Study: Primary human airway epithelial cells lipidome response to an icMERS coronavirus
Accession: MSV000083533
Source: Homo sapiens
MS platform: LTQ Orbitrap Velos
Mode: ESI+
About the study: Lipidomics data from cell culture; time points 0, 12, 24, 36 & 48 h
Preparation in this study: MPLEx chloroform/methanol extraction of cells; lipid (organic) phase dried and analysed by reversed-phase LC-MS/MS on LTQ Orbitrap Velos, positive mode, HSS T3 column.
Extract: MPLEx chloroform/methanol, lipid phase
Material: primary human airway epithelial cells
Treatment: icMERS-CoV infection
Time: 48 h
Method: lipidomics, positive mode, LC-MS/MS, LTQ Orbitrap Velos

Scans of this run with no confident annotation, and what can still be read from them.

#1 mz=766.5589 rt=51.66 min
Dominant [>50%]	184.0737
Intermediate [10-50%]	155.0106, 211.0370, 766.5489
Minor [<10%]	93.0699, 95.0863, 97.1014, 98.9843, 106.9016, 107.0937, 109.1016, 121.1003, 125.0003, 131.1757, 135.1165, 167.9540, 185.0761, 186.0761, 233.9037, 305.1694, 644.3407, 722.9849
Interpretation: Tentatively the lipid PE 35:0;O2 (C40H80NO10P, [M+H]+). (p = 0.64).
Peak assignments: 95.0863 C7H11+ | 109.1016 C8H13+ | 155.0106 C3H8O5P+ | 184.0737 C5H15NO4P+ | 211.0370 C6H12O6P+

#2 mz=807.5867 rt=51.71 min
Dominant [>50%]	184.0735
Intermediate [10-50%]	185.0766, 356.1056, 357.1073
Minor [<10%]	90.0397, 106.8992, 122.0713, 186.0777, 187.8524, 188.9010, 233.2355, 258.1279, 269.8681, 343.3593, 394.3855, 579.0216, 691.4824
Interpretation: Probably PC 34:2;O2, C42H80NO10P, as [M+NH4]+. (p = 0.73).
Peak assignments: 184.0735 C5H15NO4P+ | 258.1279 C19H16N+ | 691.4824 C39H68N2O6P+ (C3H16O4 lost)

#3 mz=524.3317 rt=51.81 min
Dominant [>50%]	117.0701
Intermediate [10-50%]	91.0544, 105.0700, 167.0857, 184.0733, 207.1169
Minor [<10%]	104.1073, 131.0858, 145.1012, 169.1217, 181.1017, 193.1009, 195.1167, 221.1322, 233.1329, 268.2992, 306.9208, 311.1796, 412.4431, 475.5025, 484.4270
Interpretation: Best ion formula, uncertain: C39H42N+. (p = 0.51).
Peak assignments: 91.0544 C7H7+ | 105.0700 C8H9+ | 117.0701 C9H9+ | 131.0858 C10H11+ | 145.1012 C11H13+ | 167.0857 C13H11+ | 181.1017 C14H13+ | 193.1009 C15H13+ | 195.1167 C15H15+ | 207.1169 C16H15+ | 221.1322 C17H17+ | 233.1329 C18H17+ | 311.1796 C24H23+

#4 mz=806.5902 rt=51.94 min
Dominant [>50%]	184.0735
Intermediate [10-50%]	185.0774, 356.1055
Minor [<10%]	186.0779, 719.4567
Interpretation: Ion C43H85NO10P+, likely [M+H]+ of C43H84NO10P; structure open. Class: Glycerophospholipids. (p = 0.86).
Peak assignments: 184.0735 C5H15NO4P+

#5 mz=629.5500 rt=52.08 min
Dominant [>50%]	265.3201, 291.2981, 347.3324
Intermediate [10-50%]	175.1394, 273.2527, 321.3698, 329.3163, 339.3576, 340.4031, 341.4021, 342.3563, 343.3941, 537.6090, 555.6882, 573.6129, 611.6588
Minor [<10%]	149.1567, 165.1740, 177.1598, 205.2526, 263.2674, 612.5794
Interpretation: Best ion formula, uncertain: C41H73O4+.

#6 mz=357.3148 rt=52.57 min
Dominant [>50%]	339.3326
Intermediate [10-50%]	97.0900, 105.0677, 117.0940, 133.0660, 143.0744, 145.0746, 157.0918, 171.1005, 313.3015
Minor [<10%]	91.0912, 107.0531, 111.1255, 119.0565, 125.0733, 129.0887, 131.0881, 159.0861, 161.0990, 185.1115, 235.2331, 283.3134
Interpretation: Best ion formula, uncertain: C25H41O+. A better scan would help confirm this. Much of the strong signal is not assigned to this ion.

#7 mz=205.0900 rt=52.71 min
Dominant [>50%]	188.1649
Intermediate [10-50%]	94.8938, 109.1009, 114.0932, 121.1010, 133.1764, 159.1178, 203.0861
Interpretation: Fragments with one fitting formula: 109.1009 C8H13+.

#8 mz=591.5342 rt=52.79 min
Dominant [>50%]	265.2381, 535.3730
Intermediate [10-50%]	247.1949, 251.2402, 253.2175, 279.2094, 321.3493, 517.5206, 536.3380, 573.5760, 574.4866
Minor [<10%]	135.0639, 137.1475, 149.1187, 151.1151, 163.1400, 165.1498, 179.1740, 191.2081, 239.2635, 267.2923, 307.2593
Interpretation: Best ion formula, uncertain: C38H71O4+.

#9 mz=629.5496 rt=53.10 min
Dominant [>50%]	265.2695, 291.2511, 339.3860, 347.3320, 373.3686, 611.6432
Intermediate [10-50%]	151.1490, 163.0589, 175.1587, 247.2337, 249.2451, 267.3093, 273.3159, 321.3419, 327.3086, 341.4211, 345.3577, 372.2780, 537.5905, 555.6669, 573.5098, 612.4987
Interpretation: Best ion formula, uncertain: C41H73O4+.

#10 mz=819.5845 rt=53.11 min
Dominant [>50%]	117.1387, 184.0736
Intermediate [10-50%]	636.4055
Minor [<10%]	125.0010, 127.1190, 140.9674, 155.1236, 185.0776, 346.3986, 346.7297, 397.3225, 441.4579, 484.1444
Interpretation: Tentatively the lipid PS 37:2 (C43H80NO10P, [M+NH4]+). (p = 0.55).
Peak assignments: 117.1387 C6H17N2+ | 125.0010 C2H6O4P+ | 184.0736 C5H15NO4P+

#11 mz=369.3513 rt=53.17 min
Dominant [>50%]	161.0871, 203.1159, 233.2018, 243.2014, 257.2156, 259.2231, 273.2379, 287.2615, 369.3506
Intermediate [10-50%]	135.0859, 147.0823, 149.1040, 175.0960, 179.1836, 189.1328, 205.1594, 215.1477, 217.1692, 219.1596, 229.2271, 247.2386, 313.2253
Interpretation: Ion formula C27H45+; adduct and structure open. A better scan would help confirm this. Much of the strong signal is not assigned to this ion.

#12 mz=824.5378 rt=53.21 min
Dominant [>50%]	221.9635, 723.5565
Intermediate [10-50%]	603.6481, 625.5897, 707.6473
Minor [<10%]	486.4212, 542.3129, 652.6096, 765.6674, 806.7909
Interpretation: Ion formula C43H80NNaO10P+; adduct and structure open. A better scan would help confirm this.

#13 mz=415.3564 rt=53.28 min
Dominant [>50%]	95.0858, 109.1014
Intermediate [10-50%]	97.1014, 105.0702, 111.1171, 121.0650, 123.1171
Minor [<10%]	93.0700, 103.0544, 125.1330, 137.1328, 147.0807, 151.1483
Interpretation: Best ion formula, uncertain: C28H47O2+. (p = 0.81).
Peak assignments: 95.0858 C7H11+ | 97.1014 C7H13+ | 103.0544 C8H7+ | 105.0702 C8H9+ | 109.1014 C8H13+ | 111.1171 C8H15+ | 121.0650 C8H9O+ | 123.1171 C9H15+ | 137.1328 C10H17+

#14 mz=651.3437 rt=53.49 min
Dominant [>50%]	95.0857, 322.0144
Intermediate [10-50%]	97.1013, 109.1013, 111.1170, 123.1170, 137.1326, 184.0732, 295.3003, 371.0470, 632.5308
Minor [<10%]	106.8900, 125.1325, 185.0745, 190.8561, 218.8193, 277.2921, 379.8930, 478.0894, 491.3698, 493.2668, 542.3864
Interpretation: Fragments with one fitting formula: 137.1326 C10H17+, 125.1325 C9H17+, 123.1170 C9H15+, 111.1170 C8H15+, 109.1013 C8H13+, 97.1013 C7H13+, 95.0857 C7H11+. Candidate ion formulas, none certain: C30H56N2O9PS+ 0.09.

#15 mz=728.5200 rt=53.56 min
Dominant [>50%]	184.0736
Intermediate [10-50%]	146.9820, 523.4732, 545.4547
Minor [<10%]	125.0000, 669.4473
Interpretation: Best ion formula, uncertain: C38H76NNaO8P+. Class: Glycerophospholipids. (p = 0.87).
Peak assignments: 146.9820 C2H5NaO4P+ | 669.4473 C35H67NaO8P+ (C3H9N lost)

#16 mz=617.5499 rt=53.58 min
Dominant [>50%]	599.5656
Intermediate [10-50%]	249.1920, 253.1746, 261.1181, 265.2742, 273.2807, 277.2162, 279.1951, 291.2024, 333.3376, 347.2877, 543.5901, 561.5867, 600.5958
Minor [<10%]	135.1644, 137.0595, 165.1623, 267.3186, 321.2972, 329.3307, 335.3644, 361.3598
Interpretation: Best ion formula, uncertain: C40H73O4+.

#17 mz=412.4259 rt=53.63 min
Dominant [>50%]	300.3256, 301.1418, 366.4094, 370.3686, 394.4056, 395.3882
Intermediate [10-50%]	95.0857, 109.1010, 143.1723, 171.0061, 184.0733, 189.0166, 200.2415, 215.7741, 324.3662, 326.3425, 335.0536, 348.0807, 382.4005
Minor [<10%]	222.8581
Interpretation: Fragments with one fitting formula: 109.1010 C8H13+, 95.0857 C7H11+.

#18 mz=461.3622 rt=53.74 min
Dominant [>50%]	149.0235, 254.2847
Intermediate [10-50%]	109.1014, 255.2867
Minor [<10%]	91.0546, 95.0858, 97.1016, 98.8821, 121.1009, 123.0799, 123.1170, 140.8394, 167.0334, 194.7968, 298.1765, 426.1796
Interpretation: Best ion formula, uncertain: C29H49O4+. (p = 0.65).
Peak assignments: 91.0546 C7H7+ | 95.0858 C7H11+ | 97.1016 C7H13+ | 109.1014 C8H13+ | 123.1170 C9H15+ | 149.0235 C8H5O3+

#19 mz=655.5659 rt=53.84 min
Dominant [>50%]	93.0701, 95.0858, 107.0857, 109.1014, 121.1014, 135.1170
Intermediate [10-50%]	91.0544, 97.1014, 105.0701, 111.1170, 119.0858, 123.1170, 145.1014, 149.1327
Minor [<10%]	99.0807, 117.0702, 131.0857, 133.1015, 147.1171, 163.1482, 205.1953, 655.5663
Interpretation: Ion C43H75O4+, likely [M+H-H2O]+ of C43H76O5; structure open. (p = 0.75).
Peak assignments: 91.0544 C7H7+ | 93.0701 C7H9+ | 95.0858 C7H11+ | 97.1014 C7H13+ | 99.0807 C6H11O+ | 105.0701 C8H9+ | 107.0857 C8H11+ | 109.1014 C8H13+ | 111.1170 C8H15+ | 117.0702 C9H9+ | 119.0858 C9H11+ | 121.1014 C9H13+ | 123.1170 C9H15+ | 131.0857 C10H11+ | 133.1015 C10H13+ | 135.1170 C10H15+ | 145.1014 C11H13+ | 147.1171 C11H15+ | 149.1327 C11H17+ | 163.1482 C12H19+ | 205.1953 C15H25+ | 655.5663 C43H75O4+ (precursor)

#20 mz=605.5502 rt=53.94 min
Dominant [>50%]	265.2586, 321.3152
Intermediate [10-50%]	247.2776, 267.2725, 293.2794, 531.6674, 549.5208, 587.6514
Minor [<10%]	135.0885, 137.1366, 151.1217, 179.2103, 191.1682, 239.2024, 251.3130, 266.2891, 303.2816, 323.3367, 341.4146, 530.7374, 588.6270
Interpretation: Best ion formula, uncertain: C39H73O4+.

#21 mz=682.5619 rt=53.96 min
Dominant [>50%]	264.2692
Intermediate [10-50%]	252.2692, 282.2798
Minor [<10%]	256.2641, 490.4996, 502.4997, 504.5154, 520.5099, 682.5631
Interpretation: Probably HexCer 34:1;O2, C40H77NO8, as [M+H-H2O]+. (p = 0.73).
Peak assignments: 252.2692 C17H34N+ | 264.2692 C18H34N+ | 282.2798 C18H36NO+ | 504.5154 C34H66NO+ (C6H10O6 lost) | 520.5099 C34H66NO2+ (C6H10O5 lost) | 682.5631 C40H76NO7+ (precursor)

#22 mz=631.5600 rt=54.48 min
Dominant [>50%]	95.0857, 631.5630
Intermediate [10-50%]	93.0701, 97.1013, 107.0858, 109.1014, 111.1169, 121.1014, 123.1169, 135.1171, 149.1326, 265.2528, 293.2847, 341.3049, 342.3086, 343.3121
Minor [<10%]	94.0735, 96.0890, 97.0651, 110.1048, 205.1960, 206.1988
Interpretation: Fragments with one fitting formula: 149.1326 C11H17+, 135.1171 C10H15+, 123.1169 C9H15+, 121.1014 C9H13+, 111.1169 C8H15+, 109.1014 C8H13+, 107.0858 C8H11+, 97.1013 C7H13+, 97.0651 C6H9O+, 95.0857 C7H11+, 93.0701 C7H9+.
